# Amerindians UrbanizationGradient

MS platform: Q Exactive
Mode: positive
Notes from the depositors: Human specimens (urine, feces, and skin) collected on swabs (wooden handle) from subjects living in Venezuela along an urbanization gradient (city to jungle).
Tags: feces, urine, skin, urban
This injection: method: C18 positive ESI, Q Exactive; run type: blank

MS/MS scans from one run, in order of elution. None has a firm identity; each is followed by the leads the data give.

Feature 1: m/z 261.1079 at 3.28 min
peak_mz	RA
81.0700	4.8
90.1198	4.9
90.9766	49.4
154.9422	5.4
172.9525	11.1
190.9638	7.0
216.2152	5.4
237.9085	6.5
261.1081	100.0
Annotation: Reads as inorganic or metal-containing ion.

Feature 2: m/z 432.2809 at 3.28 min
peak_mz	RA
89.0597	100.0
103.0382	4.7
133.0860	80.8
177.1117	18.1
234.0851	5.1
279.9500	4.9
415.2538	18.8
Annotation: [M+NH4]+ of C18H38O10, probably Nonaethylene glycol, OCCOCCOCCOCCOCCOCCOCCOCCOCCO.
Peak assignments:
89.0597 = C4H9O2+
103.0382 = C4H7O3+
133.0860 = C6H13O3+
177.1117 = C8H17O4+
415.2538 = C18H39O10+ (loss of NH3)
Structure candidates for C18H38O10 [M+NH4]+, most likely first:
Nonaethylene glycol, OCCOCCOCCOCCOCCOCCOCCOCCOCCO (87%)
not listed (13%)

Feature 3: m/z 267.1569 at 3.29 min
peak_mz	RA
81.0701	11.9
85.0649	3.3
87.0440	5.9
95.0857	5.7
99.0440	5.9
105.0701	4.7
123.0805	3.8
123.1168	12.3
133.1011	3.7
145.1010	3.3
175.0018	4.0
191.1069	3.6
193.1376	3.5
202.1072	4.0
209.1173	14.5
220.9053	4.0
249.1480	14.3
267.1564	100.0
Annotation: Best ion formula, uncertain: C13H24NaO4+. This spectrum alone may not be enough to confirm it.
Peak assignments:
81.0701 = C6H9+
85.0649 = C5H9O+
87.0440 = C4H7O2+
95.0857 = C7H11+
99.0440 = C5H7O2+
105.0701 = C8H9+
123.0805 = C8H11O+
123.1168 = C9H15+
133.1011 = C10H13+
145.1010 = C11H13+
267.1564 = C13H24NaO4+ precursor
Structure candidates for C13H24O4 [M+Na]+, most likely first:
Brassylic acid, O=C(O)CCCCCCCCCCCC(=O)O (14%)
12-methoxy-12-oxododecanoic acid, COC(=O)CCCCCCCCCCC(=O)O (3%)
not listed (83%)
